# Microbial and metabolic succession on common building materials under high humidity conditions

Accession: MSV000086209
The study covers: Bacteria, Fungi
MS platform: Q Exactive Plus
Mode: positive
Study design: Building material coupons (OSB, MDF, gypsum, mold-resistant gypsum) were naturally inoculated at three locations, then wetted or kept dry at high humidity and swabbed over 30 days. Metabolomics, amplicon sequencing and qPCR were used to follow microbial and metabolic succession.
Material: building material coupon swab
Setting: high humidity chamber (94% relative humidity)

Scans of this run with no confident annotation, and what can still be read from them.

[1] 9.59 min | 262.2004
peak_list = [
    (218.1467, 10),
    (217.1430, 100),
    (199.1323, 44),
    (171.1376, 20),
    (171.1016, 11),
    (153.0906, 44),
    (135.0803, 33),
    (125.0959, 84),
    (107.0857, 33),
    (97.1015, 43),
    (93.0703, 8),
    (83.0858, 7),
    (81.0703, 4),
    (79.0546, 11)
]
[M+NH4]+ of C13H24O4, probably Diethyl azelate, CCOC(=O)CCCCCCCC(=O)OCC. Estimated probability 0.76.
Annotated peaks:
- m/z 217.1430 C11H21O4+ (C2H7N lost)
- m/z 199.1323 C11H19O3+ from *C(=O)CCCCCCCC(=O)OCC
- m/z 171.1376 C10H19O2+ from *CCCCCCCC(=O)OCC
- m/z 135.0803 C9H11O+ (C4H17NO3 lost)
- m/z 125.0959 C8H13O+ (C5H15NO3 lost)
- m/z 107.0857 C8H11+ (C5H17NO4 lost)
- m/z 97.1015 C7H13+ (C6H15NO4 lost)
- m/z 93.0703 C7H9+ (C6H19NO4 lost)
- m/z 83.0858 C6H11+ (C7H17NO4 lost)
- m/z 81.0703 C6H9+ (C7H19NO4 lost)
- m/z 79.0546 C6H7+ (C7H21NO4 lost)
Structure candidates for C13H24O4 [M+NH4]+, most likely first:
- Diethyl azelate, CCOC(=O)CCCCCCCC(=O)OCC (76%)
- none of these (24%)

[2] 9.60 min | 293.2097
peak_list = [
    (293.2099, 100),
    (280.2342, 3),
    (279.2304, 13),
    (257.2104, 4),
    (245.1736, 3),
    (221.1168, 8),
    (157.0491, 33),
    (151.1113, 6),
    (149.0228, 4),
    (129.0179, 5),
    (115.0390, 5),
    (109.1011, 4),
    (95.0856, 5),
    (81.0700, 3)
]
Composition C18H29O3+; not identified further. A better scan would help confirm this.

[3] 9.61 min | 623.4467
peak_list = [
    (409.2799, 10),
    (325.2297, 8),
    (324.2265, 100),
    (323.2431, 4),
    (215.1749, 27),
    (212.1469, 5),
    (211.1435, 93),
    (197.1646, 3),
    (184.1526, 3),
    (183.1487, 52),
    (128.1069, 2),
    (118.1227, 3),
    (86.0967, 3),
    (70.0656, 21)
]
[M+H]+ of C32H58N6O6; a weak lead is CCC(C)C(NC(=O)C1CCCN1)C(=O)NC(CC(C)C)C(=O)NC(C)(C)C(=O)N1CCCC1C(=O)NC(CO)CC(C)C or something close to it. Estimated probability 0.51.
Annotated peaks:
- m/z 409.2799 C21H37N4O4+
- m/z 215.1749 C11H23N2O2+
- m/z 211.1435 C11H19N2O2+
- m/z 183.1487 C10H19N2O+
- m/z 70.0656 C4H8N+
Structure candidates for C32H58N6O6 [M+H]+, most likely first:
- CCC(C)C(NC(=O)C1CCCN1)C(=O)NC(CC(C)C)C(=O)NC(C)(C)C(=O)N1CCCC1C(=O)NC(CO)CC(C)C (17%)
- CC(C)CC(CO)NC(=O)C1CCCN1C(=O)C(C)(C)NC(=O)C(CC(C)C)NC(=O)C1CCCN1C(=O)C(N)CC(C)C (in silico) (3%)
- none of these (80%)

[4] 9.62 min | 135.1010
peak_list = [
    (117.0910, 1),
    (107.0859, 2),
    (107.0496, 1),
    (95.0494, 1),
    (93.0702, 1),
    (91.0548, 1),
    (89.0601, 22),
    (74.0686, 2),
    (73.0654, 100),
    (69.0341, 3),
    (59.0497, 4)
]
[M+H]+ of C6H14O3, probably 2-(2-Ethoxyethoxy)ethanol, CCOCCOCCO. Likely class: Organooxygen compounds. Estimated probability 0.80.
Annotated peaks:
- m/z 89.0601 C4H9O2+ (C2H6O lost)
- m/z 73.0654 C4H9O+ from *CCOCC
- m/z 59.0497 C3H7O+ (C3H8O2 lost)
Structure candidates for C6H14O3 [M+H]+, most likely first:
- 2-(2-Ethoxyethoxy)ethanol, CCOCCOCCO (80%)
- none of these (20%)

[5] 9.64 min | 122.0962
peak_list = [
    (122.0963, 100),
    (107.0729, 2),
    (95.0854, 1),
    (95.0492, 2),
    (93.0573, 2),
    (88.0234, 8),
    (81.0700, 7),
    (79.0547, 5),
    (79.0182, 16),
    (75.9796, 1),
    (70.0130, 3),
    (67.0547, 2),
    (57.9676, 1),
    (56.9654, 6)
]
Composition C8H12N+; not identified further.

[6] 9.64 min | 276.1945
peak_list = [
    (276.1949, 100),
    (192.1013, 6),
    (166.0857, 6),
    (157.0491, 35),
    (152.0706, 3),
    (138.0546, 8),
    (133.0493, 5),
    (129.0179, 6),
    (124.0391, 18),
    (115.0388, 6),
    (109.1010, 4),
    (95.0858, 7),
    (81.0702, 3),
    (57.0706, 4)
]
Small ions: 152.0706 C8H10NO2+, 138.0546 C7H8NO2+, 124.0391 C6H6NO2+, 109.1010 C8H13+, 95.0858 C7H11+, 81.0702 C6H9+. Formula: undetermined. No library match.

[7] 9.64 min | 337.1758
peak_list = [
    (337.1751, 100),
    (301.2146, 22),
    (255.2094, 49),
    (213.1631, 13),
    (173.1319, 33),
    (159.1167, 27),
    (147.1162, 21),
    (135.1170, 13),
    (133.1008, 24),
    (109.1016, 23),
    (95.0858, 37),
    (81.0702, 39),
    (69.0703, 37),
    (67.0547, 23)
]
Best ion formula, uncertain: C20H26NaO3+. This ion alone may not settle the call. Estimated probability 0.88.
Annotated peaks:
- m/z 337.1751 C20H26NaO3+ (precursor)
- m/z 213.1631 C16H21+ (C4H5NaO3 lost)
- m/z 173.1319 C13H17+ (C7H9NaO3 lost)
- m/z 159.1167 C12H15+ (C8H11NaO3 lost)
- m/z 147.1162 C11H15+ (C9H11NaO3 lost)
- m/z 135.1170 C10H15+
- m/z 133.1008 C10H13+
- m/z 109.1016 C8H13+
- m/z 95.0858 C7H11+
- m/z 81.0702 C6H9+
- m/z 69.0703 C5H9+
- m/z 67.0547 C5H7+

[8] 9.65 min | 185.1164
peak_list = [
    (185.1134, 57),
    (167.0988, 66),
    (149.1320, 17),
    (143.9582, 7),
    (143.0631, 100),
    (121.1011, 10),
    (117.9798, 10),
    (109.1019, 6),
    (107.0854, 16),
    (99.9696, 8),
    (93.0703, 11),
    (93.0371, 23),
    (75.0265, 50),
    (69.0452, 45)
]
Losses from the precursor: CH2O2 + H2O to 121.1011. Small ions: 121.1011 C9H13+, 107.0854 C8H11+, 93.0703 C7H9+. Formula: undetermined. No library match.
